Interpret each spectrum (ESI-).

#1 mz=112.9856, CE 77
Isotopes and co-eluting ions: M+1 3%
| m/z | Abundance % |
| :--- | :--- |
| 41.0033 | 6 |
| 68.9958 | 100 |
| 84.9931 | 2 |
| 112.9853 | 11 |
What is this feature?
[M-H]- of C2HF3O2, probably Trifluoroacetic acid, O=C(O)C(F)(F)F. Likely class: Carboxylic acids and derivatives. Eluted at 0.6 min.
Peaks: 68.9958 CF3- loss of CO2; 112.9853 precursor
Ranked candidates for C2HF3O2 [M-H]-: Trifluoroacetic acid, O=C(O)C(F)(F)F 82%; not listed 18%

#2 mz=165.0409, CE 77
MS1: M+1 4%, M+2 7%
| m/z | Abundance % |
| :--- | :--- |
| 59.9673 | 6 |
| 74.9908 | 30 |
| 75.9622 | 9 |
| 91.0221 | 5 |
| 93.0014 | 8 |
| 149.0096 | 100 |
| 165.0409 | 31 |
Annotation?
Candidate ion formulas, none certain: C6H13OS2- 0.64. If right, neutral C6H14OS2, [M-H]-. Under C6H13OS2-: fragments: 149.0096 C5H9OS2-, 91.0221 C3H7OS-, 74.9908 C2H3OS-. Eluted at 0.6 min.

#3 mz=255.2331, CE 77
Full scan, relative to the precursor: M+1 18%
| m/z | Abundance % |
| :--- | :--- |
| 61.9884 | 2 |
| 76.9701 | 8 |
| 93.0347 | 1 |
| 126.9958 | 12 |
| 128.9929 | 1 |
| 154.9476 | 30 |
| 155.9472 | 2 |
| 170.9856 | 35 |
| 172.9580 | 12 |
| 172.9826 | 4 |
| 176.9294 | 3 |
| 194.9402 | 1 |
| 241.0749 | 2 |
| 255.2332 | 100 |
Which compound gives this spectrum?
Ion C16H31O2-, likely [M-H]- of C16H32O2; structure open. Eluted at 0.6 min.

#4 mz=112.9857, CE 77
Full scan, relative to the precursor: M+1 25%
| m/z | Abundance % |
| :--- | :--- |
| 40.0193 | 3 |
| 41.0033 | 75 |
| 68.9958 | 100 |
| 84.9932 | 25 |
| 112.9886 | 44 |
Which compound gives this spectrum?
Mass differences fit CO2 to 68.9958. Small ions: 41.0033 C2HO-. Eluted at 0.6 min.

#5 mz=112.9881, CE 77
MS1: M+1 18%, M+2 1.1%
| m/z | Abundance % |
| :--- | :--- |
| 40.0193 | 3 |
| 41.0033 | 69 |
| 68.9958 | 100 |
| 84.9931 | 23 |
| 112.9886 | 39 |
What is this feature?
Mass differences fit CO to 84.9931. Small ions: 41.0033 C2HO-. Eluted at 0.7 min.

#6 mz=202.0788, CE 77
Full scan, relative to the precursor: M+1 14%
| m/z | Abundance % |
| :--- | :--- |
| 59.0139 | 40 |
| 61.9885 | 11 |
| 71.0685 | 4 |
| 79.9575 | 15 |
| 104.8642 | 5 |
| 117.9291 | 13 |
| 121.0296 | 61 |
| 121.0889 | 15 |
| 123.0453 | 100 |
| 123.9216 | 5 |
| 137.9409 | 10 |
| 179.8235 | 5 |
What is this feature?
Unassigned. Eluted at 0.7 min.

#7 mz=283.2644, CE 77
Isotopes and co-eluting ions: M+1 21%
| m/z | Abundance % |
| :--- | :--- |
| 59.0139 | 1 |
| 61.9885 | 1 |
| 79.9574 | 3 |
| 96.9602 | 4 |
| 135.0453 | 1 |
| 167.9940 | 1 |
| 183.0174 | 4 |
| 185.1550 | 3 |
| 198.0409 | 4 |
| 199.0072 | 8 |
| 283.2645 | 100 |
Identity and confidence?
Ion formula probably C18H35O2-. Eluted at 0.7 min.

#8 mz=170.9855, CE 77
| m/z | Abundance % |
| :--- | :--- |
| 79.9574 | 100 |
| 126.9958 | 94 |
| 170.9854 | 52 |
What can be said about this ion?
Ion C7H4ClO3-, likely [M-H]- of C7H5ClO3; structure open. The spectrum may be mixed. Eluted at 0.7 min.

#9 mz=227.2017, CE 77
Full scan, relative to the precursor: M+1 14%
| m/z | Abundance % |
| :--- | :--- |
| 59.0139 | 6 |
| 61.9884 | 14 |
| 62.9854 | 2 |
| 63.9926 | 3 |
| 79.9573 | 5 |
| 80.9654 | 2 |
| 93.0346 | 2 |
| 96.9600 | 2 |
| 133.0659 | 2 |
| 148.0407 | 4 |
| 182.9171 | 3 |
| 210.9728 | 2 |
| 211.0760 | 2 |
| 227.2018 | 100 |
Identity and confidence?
Ion formula C14H27O2-; adduct and structure open. Eluted at 0.7 min.

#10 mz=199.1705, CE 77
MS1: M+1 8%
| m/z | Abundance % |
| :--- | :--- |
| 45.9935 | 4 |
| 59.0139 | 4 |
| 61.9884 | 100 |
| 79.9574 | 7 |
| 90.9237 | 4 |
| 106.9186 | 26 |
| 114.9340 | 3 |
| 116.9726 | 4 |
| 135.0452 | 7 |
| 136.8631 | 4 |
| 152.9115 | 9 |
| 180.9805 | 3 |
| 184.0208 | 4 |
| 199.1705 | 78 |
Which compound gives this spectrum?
Ion formula probably C12H23O2-. Some main peaks are unassigned, so the spectrum may be mixed. Eluted at 0.7 min.

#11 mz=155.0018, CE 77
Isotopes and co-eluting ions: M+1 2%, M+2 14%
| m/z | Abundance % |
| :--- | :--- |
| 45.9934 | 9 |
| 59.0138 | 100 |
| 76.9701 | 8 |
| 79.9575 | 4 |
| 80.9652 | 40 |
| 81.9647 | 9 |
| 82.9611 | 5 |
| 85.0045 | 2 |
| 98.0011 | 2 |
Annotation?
Ion formula probably C3H7O5S-. The call may need more than this one scan. Eluted at 0.8 min.
Peaks: 59.0138 C2H3O2- loss of CH4O3S; 76.9701 CHO2S- loss of C2H6O3; 80.9652 HO3S- loss of C3H6O2

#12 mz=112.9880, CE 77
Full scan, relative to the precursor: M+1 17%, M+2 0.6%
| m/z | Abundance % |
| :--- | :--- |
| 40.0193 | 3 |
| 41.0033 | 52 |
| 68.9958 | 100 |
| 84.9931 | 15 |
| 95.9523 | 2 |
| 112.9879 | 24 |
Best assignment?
Mass differences fit CO to 84.9931. Small ions: 41.0033 C2HO-. Eluted at 0.8 min.

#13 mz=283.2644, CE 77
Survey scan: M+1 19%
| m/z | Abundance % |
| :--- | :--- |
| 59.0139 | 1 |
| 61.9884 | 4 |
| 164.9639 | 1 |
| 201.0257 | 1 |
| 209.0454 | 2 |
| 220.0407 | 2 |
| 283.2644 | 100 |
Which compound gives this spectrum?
Ion formula C18H35O2-; adduct and structure open. Eluted at 0.8 min.

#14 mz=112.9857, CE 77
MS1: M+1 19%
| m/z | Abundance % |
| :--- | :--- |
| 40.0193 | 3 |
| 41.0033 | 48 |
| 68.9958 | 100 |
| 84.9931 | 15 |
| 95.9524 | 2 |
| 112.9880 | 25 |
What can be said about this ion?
Mass differences fit CO2 to 68.9958. Small ions: 41.0033 C2HO-. Eluted at 0.8 min.

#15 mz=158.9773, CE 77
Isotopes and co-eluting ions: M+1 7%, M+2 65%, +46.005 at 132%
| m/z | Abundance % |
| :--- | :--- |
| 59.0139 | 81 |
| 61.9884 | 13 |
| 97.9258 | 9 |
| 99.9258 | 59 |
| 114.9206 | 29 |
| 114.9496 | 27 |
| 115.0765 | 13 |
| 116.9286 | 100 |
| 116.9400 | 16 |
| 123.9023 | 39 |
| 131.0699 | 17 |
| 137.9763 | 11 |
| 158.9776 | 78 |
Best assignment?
Ion formula C7H5Cl2-; adduct and structure open. May be an in-source fragment. Some main peaks are unassigned, so the spectrum may be mixed. Eluted at 0.8 min.

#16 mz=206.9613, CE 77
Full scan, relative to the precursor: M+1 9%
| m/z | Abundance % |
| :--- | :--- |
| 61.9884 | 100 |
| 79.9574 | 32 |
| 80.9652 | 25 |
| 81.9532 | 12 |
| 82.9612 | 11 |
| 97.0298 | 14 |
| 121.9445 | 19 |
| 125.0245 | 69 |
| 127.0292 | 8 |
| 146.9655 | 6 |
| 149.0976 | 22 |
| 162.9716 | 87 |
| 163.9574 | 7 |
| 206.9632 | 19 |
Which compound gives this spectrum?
Reads as inorganic or metal-containing ion. A better scan would help confirm this. Eluted at 0.8 min.

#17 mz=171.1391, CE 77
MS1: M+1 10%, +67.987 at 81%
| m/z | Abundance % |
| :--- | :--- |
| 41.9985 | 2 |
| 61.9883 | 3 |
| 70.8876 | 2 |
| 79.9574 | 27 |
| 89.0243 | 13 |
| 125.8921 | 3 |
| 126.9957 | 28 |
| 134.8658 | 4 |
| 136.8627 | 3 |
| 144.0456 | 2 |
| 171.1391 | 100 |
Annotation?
Ion formula C10H19O2-; adduct and structure open. Eluted at 0.8 min.

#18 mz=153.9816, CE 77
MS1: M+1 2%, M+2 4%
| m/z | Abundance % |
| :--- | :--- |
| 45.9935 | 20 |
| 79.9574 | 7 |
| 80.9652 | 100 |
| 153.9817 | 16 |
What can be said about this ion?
[M-H]- of C2H5NO5S, probably 2-nitroethanesulfonic acid, O=[N+]([O-])CCS(=O)(=O)O. Likely class: Organic sulfonic acids and derivatives. Eluted at 0.8 min.
Peaks: 80.9652 HO3S- loss of C2H3NO2; 153.9817 precursor
Ranked candidates for C2H5NO5S [M-H]-: 2-nitroethanesulfonic acid, O=[N+]([O-])CCS(=O)(=O)O 80%; not listed 20%

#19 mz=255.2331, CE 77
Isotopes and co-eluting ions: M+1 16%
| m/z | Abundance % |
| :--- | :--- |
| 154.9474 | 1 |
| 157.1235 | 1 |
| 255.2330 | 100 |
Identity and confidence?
Ion formula C16H31O2-; adduct and structure open. A better scan would help confirm this. Eluted at 0.8 min.

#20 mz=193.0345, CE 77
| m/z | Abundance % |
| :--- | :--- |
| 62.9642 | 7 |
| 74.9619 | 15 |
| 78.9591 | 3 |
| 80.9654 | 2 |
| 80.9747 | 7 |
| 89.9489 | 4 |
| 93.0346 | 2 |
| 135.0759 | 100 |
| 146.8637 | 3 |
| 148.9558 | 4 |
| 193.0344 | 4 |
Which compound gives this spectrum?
Reads as inorganic or metal-containing ion. A better scan would help confirm this. Eluted at 0.8 min.

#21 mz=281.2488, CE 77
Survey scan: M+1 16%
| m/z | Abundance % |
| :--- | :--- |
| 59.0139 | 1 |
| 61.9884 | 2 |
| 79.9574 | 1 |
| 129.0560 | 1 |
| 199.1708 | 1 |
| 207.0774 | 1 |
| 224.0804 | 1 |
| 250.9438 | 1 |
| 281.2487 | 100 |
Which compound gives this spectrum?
Ion formula C18H33O2-; adduct and structure open. Eluted at 0.8 min.

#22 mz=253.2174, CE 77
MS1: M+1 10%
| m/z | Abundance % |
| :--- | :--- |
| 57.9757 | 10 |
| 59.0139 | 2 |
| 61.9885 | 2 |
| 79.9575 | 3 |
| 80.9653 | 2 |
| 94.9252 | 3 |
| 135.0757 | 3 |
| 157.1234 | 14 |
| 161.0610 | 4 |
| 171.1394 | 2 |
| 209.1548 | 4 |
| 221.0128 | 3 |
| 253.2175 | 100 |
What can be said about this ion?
Ion formula C16H29O2-; adduct and structure open. Eluted at 0.8 min.

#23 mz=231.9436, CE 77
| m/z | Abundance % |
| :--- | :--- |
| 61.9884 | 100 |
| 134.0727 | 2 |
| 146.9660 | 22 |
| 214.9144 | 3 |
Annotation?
Probably not a sample metabolite as such: salt cluster ion, N3O9Na2-. Eluted at 0.8 min.

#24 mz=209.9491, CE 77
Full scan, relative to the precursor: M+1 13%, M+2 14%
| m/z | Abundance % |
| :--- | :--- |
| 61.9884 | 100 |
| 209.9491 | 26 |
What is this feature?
Reads as inorganic or metal-containing ion. A better scan would help confirm this. Eluted at 0.8 min.

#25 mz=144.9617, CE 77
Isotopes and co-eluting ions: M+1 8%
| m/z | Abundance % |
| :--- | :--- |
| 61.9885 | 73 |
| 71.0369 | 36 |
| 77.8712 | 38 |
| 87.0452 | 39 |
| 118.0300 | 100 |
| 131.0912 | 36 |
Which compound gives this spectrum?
Ion formula C6H3Cl2-; adduct and structure open. May be an in-source fragment. Some main peaks are unassigned, so the spectrum may be mixed. Eluted at 0.8 min.

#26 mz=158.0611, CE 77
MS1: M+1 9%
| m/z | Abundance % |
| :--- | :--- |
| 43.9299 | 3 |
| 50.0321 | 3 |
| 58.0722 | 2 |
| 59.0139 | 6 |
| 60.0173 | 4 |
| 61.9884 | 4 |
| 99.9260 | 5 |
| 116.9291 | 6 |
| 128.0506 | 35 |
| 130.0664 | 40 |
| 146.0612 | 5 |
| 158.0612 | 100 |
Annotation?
Mass differences fit CO to 130.0664, CH2O to 128.0506. Candidate ion formulas, none certain: C10H8NO- 0.94. If right, neutral C10H9NO, [M-H]-. Under C10H8NO-: assigned ions: 130.0664 C9H8N-, 128.0506 C9H6N-. Eluted at 0.8 min.

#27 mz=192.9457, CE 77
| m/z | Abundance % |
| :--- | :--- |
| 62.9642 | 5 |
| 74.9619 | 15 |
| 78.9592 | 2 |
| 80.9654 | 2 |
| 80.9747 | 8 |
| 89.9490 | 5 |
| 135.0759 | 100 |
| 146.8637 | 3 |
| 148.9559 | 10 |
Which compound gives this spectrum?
Reads as inorganic or metal-containing ion. The spectrum may be mixed. Eluted at 0.8 min.

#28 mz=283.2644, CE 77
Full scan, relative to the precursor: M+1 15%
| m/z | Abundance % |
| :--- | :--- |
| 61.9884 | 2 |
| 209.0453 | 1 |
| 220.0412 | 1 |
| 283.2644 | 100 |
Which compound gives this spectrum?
Ion formula C18H35O2-; adduct and structure open. Eluted at 0.9 min.

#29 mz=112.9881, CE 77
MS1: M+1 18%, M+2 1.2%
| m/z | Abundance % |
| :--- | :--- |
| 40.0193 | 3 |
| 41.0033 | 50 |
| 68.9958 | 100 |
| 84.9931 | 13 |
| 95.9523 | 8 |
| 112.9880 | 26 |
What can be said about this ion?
Mass differences fit CO to 84.9931. Small ions: 41.0033 C2HO-. Eluted at 0.9 min.

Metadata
Organism or sample type: Mus musculus
Mass spectrometer: Thermo orbitrap exploris 240
Time: 2 h
Treatment: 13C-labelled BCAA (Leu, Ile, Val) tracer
Material: differentiated brown adipocytes
Genotype: control (empty vector)
Sample: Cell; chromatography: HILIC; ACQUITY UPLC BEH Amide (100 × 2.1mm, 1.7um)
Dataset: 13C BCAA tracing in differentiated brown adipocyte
